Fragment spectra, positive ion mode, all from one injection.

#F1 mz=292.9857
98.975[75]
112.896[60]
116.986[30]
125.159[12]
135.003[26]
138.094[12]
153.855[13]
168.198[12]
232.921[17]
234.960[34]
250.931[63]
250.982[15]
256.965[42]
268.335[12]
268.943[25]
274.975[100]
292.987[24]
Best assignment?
Likely inorganic or metal-containing ion.

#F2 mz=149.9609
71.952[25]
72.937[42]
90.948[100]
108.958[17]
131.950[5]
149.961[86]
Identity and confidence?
Likely inorganic or metal-containing ion.

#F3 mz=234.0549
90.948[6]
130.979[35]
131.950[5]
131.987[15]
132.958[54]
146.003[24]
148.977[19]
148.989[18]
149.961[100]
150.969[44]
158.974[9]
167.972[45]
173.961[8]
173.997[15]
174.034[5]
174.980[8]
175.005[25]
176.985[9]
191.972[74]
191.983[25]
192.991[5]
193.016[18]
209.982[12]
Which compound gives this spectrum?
Reads as iron adduct ion (FeC8H18O4+).

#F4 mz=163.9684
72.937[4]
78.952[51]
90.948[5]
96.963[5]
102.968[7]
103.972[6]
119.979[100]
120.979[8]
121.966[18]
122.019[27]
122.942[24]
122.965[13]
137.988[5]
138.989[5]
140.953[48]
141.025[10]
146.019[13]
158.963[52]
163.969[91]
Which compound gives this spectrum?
Likely inorganic or metal-containing ion.

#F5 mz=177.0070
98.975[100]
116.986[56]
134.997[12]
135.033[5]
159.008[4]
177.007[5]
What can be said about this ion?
Reads as calcium adduct ion (CaC4H9O5+).
